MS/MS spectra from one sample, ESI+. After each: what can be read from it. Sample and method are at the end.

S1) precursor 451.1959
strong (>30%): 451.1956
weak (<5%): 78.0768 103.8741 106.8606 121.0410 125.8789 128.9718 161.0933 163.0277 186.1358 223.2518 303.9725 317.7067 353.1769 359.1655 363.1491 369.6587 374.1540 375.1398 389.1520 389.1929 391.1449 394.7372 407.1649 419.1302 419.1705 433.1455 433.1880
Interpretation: Ion formula probably C23H31O9+. A better scan would help confirm this. Eluted at 6.5 min.

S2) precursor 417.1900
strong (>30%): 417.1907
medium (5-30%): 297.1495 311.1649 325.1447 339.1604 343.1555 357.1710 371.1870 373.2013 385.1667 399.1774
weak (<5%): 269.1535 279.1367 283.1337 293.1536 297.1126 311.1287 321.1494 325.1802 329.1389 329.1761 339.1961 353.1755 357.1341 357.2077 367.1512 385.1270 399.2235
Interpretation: Ion formula probably C23H29O7+. A better scan would help confirm this. Eluted at 7.4 min.

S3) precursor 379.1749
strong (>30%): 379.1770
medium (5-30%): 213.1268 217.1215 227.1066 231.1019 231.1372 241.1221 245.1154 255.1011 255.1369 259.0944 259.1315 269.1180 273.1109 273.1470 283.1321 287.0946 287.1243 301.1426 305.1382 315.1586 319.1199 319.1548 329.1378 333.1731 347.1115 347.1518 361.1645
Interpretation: Losses from the precursor: H2O to 361.1645, CH2O2 + H2O to 315.1586, C6H10O5 to 217.1215. Eluted at 6.4 min.

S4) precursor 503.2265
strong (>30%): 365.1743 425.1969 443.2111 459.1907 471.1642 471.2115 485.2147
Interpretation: Ion formula probably C27H35O9+. A better scan would help confirm this. Eluted at 7.6 min.

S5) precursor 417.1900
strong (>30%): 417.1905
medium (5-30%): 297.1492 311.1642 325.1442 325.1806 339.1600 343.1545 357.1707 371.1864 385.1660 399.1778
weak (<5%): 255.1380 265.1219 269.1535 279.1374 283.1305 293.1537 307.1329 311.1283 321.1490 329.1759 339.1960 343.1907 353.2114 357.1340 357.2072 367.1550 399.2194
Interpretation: Ion formula probably C23H29O7+. This ion alone may not settle the call. Eluted at 7.7 min.

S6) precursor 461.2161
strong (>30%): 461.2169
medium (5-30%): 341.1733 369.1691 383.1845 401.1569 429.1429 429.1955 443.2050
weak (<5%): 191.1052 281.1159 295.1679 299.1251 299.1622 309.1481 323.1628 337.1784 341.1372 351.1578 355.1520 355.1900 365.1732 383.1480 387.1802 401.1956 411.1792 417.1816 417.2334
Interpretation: C25H33O8+; most likely C25H32O8 as [M+H]+. No structure assigned. Estimated probability 0.84. Eluted at 7.7 min.
Peaks: m/z 461.2169 C25H33O8+ (precursor) | m/z 443.2050 C25H31O7+ (loss of H2O) | m/z 411.1792 C24H27O6+ (loss of CH6O2) | m/z 401.1956 C23H29O6+ (loss of C2H4O2) | m/z 401.1569 C22H25O7+ (loss of C3H8O) | m/z 383.1845 C23H27O5+ (loss of C2H6O3) | m/z 383.1480 C22H23O6+ (loss of C3H10O2) | m/z 369.1691 C22H25O5+ (loss of C3H8O3) | m/z 365.1732 C23H25O4+ (loss of C2H8O4) | m/z 355.1900 C22H27O4+ | m/z 355.1520 C21H23O5+ | m/z 351.1578 C22H23O4+ | m/z 341.1733 C21H25O4+ | m/z 341.1372 C20H21O5+ | m/z 337.1784 C22H25O3+ | m/z 323.1628 C21H23O3+ | m/z 309.1481 C20H21O3+ | m/z 299.1622 C19H23O3+ | m/z 295.1679 C20H23O2+ | m/z 281.1159 C18H17O3+ | m/z 191.1052 C12H15O2+

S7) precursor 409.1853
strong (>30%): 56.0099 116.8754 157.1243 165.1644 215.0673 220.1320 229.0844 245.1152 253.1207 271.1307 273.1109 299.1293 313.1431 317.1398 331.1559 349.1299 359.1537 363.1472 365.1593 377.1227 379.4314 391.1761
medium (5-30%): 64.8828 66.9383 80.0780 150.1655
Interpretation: Ion formula probably C21H29O8+. Eluted at 6.3 min.

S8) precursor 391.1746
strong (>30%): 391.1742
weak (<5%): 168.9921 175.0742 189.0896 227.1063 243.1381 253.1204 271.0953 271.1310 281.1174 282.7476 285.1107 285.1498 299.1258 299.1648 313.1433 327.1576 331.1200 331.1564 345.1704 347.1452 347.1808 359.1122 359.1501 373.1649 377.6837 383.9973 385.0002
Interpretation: C21H27O7+; most likely C21H26O7 as [M+H]+. No structure assigned. Eluted at 6.6 min.

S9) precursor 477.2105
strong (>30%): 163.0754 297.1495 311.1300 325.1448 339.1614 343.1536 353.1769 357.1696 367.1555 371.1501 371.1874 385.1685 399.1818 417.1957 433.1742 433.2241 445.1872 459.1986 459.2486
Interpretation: Composition C25H33O9+; not identified further. A better scan would help confirm this. Eluted at 7.4 min.

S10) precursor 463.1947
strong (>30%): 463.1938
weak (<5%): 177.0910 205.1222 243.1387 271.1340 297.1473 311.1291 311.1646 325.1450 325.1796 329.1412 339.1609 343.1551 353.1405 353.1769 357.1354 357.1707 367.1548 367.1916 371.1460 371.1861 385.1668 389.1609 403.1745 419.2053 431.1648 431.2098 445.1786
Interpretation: Composition C24H31O9+; not identified further. A better scan would help confirm this. Eluted at 7.7 min.

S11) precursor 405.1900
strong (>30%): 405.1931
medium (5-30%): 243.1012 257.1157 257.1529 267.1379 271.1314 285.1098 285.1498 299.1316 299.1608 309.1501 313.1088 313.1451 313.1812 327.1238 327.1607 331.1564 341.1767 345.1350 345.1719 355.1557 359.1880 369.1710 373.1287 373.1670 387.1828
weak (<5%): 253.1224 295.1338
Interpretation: Unknown. Eluted at 7.3 min.

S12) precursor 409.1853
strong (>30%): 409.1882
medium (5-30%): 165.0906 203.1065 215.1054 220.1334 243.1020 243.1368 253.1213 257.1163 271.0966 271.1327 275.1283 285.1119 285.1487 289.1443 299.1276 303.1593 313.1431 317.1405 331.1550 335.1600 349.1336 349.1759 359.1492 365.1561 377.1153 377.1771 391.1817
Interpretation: Ion formula probably C21H29O8+. Eluted at 6.4 min.

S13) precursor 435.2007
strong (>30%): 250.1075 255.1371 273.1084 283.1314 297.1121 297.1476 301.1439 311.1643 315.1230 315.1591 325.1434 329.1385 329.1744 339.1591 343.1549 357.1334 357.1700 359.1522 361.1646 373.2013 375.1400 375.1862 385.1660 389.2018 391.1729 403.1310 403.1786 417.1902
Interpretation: C23H31O8+; most likely C23H30O8 as [M+H]+. No structure assigned. Eluted at 7.1 min.

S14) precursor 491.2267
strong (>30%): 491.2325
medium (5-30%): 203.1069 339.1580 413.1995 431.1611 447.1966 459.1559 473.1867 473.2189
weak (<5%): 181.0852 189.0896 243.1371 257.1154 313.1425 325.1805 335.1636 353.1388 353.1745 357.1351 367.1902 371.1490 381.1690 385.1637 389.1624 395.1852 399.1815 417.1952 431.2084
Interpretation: Ion formula probably C26H35O9+. Eluted at 7.4 min.

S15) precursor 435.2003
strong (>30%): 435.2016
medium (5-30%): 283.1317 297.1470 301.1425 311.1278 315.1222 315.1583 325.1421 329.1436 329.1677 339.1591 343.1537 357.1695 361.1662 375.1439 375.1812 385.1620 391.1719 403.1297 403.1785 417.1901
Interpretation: C23H31O8+; most likely C23H30O8 as [M+H]+. No structure assigned. Estimated probability 0.87. Eluted at 7.1 min.
Peaks: m/z 435.2016 C23H31O8+ (precursor) | m/z 417.1901 C23H29O7+ (loss of H2O) | m/z 385.1620 C22H25O6+ (loss of CH6O2) | m/z 357.1695 C21H25O5+ (loss of C2H6O3) | m/z 343.1537 C20H23O5+ (loss of C3H8O3) | m/z 325.1421 C20H21O4+ | m/z 315.1583 C19H23O4+ | m/z 315.1222 C18H19O5+ | m/z 301.1425 C18H21O4+ | m/z 297.1470 C19H21O3+ | m/z 283.1317 C18H19O3+

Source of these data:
Source given for the study: environmental samples
MS platform: Q Exactive
Sample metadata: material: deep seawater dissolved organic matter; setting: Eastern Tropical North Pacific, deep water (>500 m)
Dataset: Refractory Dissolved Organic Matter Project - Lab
